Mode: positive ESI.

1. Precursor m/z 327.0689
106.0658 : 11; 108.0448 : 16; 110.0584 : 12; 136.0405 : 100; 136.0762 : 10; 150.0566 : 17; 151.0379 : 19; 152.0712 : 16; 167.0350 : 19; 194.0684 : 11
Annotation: Best ion formula, uncertain: C12H16NaO9+. The call may need more than this one scan. Much of the strong signal is not assigned to this ion. Eluted at 1.8 min. Energy setting: 15.

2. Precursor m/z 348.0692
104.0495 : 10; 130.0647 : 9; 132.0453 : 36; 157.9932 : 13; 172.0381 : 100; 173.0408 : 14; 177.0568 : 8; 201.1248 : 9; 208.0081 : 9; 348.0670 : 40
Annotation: Ion C14H15NNaO8+, likely [M+Na]+ of C14H15NO8; structure open. Likely class: Organooxygen compounds. This scan alone may not settle the call. Eluted at 1.9 min. Energy setting: 15.
Assigned peaks: 348.0670 C14H15NNaO8+ (precursor); 172.0381 C8H7NNaO2+; 157.9932 CH4NO8+; 132.0453 C8H6NO+; 130.0647 C9H8N+; 104.0495 C7H6N+

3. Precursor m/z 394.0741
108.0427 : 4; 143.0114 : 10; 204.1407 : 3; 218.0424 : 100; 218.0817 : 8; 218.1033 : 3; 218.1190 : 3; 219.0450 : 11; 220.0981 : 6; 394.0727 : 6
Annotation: Ion C15H17NNaO10+, likely [M+Na]+ of C15H17NO10; structure open. This scan alone may not settle the call. Eluted at 1.9 min. Energy setting: 15.
Assigned peaks: 394.0727 C15H17NNaO10+ (precursor); 220.0981 C12H14NO3+; 218.0817 C12H12NO3+; 218.0424 C9H9NNaO4+; 143.0114 C7H4NaO2+
Structure candidates for C15H17NO10 [M+Na]+, most likely first: O=C(O)CNC(=O)c1ccccc1OC1OC(C(=O)O)C(O)C(O)C1O 18%; salicyluric beta-glucuronide, O=C(CNC(=O)c1ccccc1O)OC1OC(C(=O)O)C(O)C(O)C1O 3%; other 79%

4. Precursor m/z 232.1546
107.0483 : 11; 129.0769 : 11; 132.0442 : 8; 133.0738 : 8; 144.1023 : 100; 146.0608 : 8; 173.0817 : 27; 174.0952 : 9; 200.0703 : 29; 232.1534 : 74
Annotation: Best ion formula, uncertain: C11H22NO4+. Eluted at 1.9 min. Energy setting: 15.
Assigned peaks: 232.1534 C11H22NO4+ (precursor); 173.0817 C8H13O4+ (loss of C3H9N); 144.1023 C7H14NO2+ (loss of C4H8O2); 107.0483 C7H7O+

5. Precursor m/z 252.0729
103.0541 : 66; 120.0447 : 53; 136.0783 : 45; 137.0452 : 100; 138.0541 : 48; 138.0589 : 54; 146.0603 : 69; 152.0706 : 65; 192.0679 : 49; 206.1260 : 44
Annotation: The ion is C9H10N5O4+. This scan alone may not settle the call. Eluted at 1.8 min. Energy setting: 15.

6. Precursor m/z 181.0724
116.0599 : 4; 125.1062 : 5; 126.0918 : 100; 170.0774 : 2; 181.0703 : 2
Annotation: The ion is C7H9N4O2+. This scan alone may not settle the call. Much of the strong signal is not assigned to this ion. Eluted at 1.9 min. Energy setting: 15.

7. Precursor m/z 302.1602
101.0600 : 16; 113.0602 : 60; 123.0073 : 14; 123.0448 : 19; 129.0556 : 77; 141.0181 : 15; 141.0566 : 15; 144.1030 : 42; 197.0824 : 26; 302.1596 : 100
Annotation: Best ion formula, uncertain: C14H24NO6+. Eluted at 1.8 min. Energy setting: 15.
Assigned peaks: 302.1596 C14H24NO6+ (precursor); 197.0824 C10H13O4+; 144.1030 C7H14NO2+; 141.0181 C6H5O4+; 129.0556 C6H9O3+; 123.0448 C7H7O2+; 113.0602 C6H9O2+; 101.0600 C5H9O2+

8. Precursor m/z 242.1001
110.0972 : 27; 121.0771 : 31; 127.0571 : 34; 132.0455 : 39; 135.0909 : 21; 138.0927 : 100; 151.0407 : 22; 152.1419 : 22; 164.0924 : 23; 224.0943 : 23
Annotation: Tentatively pantothenic acid, CC(C)(CO)C(O)C(=O)NCCC(=O)O (C9H17NO5, [M+Na]+). Another ion of the same compound would help confirm this. Eluted at 1.8 min. Energy setting: 15.
Assigned peaks: 164.0924 C6H14NO4+ (loss of C3H3NaO); 138.0927 C8H12NO+; 132.0455 C8H6NO+; 110.0972 C7H12N+

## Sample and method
Acquired on: Waters SYNAPT G2-S
